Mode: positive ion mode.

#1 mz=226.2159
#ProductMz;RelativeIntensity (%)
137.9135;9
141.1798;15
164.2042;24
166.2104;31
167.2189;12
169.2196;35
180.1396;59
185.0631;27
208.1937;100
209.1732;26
Best ion formula, uncertain: C14H28NO+. Another ion of the same compound would help confirm this. Much of the strong signal is not assigned to this ion. RT 5041 s.

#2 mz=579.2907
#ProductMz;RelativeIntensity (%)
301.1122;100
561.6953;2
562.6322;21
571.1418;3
Best ion formula, uncertain: C32H44NaO8+. A better scan would help confirm this. Much of the strong signal is not assigned to this ion. RT 5061 s.

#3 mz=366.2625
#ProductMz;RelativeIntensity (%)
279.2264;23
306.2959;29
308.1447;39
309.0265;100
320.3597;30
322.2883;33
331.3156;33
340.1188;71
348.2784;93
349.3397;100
Best ion formula, uncertain: C21H36NO4+. Much of the strong signal is not assigned to this ion. RT 5103 s.

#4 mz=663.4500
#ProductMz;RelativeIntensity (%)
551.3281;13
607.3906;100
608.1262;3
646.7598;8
Ion C42H64O4P+, likely [M+H]+ of C42H63O4P; structure open. Class: Organic phosphoric acids and derivatives. (p = 0.72). RT 5044 s.
Ranked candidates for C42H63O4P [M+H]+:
- Tris(2,4-di-tert-butylphenyl)phosphate, CC(C)(C)c1ccc(OP(=O)(Oc2ccc(C(C)(C)C)cc2C(C)(C)C)Oc2ccc(C(C)(C)C)cc2C(C)(C)C)c(C(C)(C)C)c1 40%
- other 60%
Assigned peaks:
- m/z 607.3906 C38H56O4P+
- m/z 551.3281 C34H48O4P+

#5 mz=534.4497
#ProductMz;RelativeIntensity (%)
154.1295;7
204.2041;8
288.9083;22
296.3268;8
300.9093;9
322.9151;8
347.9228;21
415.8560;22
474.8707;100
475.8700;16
Best ion formula, uncertain: C33H60NO4+. A better scan would help confirm this. RT 5093 s.

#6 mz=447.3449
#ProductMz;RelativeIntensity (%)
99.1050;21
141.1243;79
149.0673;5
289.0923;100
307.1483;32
Best ion formula, uncertain: C28H47O4+. Much of the strong signal is not assigned to this ion. RT 5079 s.

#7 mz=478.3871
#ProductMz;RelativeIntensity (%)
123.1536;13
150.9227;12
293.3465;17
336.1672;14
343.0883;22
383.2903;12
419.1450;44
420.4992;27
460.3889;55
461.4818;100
Best ion formula, uncertain: C29H52NO4+. A better scan would help confirm this. RT 5096 s.

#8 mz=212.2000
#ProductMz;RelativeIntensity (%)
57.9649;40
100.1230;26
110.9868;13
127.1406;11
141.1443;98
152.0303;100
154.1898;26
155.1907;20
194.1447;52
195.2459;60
Best ion formula, uncertain: C13H26NO+. Much of the strong signal is not assigned to this ion. RT 5032 s.

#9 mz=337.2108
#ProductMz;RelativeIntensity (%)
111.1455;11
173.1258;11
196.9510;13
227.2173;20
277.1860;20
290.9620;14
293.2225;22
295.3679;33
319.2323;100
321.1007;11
Best ion formula, uncertain: C18H29N2O4+. A better scan would help confirm this. RT 5075 s.

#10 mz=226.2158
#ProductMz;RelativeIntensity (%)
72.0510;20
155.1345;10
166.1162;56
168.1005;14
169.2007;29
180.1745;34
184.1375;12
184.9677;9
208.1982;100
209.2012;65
Best ion formula, uncertain: C14H28NO+. Another ion of the same compound would help confirm this. Much of the strong signal is not assigned to this ion. RT 5106 s.

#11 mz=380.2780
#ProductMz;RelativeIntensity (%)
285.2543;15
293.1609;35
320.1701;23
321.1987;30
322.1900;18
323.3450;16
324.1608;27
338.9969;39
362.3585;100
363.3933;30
Best ion formula, uncertain: C22H38NO4+. RT 5088 s.

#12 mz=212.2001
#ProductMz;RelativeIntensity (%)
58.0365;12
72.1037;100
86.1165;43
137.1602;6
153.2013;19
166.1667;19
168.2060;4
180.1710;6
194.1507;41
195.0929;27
Best ion formula, uncertain: C13H26NO+. Much of the strong signal is not assigned to this ion. RT 5097 s.

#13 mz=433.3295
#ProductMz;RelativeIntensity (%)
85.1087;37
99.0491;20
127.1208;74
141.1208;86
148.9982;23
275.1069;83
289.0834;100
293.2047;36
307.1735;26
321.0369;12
Best ion formula, uncertain: C27H45O4+. A better scan would help confirm this. Much of the strong signal is not assigned to this ion. RT 5119 s.

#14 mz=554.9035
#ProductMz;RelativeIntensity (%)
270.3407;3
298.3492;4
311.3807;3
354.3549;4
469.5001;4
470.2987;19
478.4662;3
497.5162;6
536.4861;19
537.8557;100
Reads as inorganic or metal-containing ion. A better scan would help confirm this. (p = 0.62). RT 5123 s.

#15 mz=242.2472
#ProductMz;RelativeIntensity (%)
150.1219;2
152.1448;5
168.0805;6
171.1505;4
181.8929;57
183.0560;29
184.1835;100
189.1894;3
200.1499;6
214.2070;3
Best ion formula, uncertain: C15H32NO+. A better scan would help confirm this. RT 5049 s.

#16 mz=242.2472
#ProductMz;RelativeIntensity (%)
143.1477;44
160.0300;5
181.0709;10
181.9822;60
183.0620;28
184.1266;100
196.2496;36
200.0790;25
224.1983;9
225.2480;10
Best ion formula, uncertain: C15H32NO+. A better scan would help confirm this. Much of the strong signal is not assigned to this ion. RT 5113 s.

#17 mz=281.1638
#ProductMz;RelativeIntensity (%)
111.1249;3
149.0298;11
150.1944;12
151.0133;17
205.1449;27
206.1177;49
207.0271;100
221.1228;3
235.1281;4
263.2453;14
Best ion formula, uncertain: C18H21N2O+. A better scan would help confirm this. Much of the strong signal is not assigned to this ion. RT 5098 s.

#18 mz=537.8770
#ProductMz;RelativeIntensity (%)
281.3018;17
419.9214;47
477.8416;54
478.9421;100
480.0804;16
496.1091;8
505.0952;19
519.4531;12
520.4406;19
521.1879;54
Reads as inorganic or metal-containing ion. A better scan would help confirm this. (p = 0.78). RT 5047 s.

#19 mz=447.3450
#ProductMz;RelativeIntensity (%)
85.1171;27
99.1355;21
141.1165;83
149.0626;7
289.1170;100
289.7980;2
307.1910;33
Best ion formula, uncertain: C28H47O4+. Much of the strong signal is not assigned to this ion. RT 5013 s.

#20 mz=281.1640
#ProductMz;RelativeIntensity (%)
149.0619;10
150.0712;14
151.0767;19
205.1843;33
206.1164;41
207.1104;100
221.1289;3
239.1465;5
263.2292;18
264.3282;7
Best ion formula, uncertain: C18H21N2O+. A better scan would help confirm this. Much of the strong signal is not assigned to this ion. RT 5033 s.

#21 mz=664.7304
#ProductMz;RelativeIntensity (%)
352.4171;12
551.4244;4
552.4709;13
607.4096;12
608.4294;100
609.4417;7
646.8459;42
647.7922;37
Reads as inorganic or metal-containing ion. (p = 0.80). RT 5042 s.

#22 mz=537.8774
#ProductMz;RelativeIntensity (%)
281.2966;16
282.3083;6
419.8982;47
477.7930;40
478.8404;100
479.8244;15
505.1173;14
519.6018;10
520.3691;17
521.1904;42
Reads as inorganic or metal-containing ion. A better scan would help confirm this. (p = 0.78). RT 5112 s.

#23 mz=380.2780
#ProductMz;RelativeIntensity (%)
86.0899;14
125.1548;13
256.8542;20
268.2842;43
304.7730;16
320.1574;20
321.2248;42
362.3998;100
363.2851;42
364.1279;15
Best ion formula, uncertain: C22H38NO4+. RT 5024 s.

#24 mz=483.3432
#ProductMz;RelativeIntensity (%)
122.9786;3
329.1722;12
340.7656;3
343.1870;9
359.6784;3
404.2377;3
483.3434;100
Best ion formula, uncertain: C29H48NaO4+. Class: Benzene and substituted derivatives. (p = 0.57). RT 5067 s.
Ranked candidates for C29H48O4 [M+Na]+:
- 1-O-decyl 2-O-(9-methyldecyl) benzene-1,2-dicarboxylate, CCCCCCCCCCOC(=O)c1ccccc1C(=O)OCCCCCCCCC(C)C 12%
- 1-O-decyl 2-O-undecyl benzene-1,2-dicarboxylate, CCCCCCCCCCCOC(=O)c1ccccc1C(=O)OCCCCCCCCCC 4%
- 2-O-decan-2-yl 1-O-undecyl benzene-1,2-dicarboxylate, CCCCCCCCCCCOC(=O)c1ccccc1C(=O)OC(C)CCCCCCCC 3%
- other 81%
Assigned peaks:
- m/z 483.3434 C29H48NaO4+ precursor
- m/z 343.1870 C19H28NaO4+
- m/z 329.1722 C18H26NaO4+

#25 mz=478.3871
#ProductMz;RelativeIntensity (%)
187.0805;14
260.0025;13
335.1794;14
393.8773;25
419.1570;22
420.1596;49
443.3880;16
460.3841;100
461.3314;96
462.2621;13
Best ion formula, uncertain: C29H52NO4+. RT 5031 s.

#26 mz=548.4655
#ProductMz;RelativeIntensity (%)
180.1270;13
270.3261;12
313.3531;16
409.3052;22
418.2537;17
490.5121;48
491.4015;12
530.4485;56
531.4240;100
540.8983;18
Best ion formula, uncertain: C34H62NO4+. RT 5056 s.

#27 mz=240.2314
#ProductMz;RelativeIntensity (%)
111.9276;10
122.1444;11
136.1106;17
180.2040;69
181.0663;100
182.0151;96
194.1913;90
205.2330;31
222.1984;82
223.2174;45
Best ion formula, uncertain: C15H30NO+. A better scan would help confirm this. RT 5011 s.

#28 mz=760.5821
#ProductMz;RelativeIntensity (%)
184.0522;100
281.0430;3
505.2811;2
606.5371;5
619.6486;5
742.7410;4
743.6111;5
Tentatively the lipid PC 34:1 (C42H82NO8P, [M+H]+). A better scan would help confirm this. (p = 0.67). RT 5083 s.

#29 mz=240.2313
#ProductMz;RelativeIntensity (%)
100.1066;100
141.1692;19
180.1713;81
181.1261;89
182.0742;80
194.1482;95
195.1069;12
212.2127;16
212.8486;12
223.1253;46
Best ion formula, uncertain: C15H30NO+. A better scan would help confirm this. Much of the strong signal is not assigned to this ion. RT 5077 s.

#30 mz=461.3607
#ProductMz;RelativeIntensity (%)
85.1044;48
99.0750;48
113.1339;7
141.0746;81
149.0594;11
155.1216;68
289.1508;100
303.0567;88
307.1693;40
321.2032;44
Best ion formula, uncertain: C29H49O4+. Another ion of the same compound would help confirm this. Much of the strong signal is not assigned to this ion. RT 5063 s.

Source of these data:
Organism: Homo sapiens
Instrument: LTQ Orbitrap Velos
This injection: time: 0 h; treatment: icMERS-CoV infection; material: primary human microvascular endothelial cells; extract: MPLEx chloroform phase (lipids); method: lipidomics, positive mode, HSS T3 column, LTQ Orbitrap Velos
Dataset: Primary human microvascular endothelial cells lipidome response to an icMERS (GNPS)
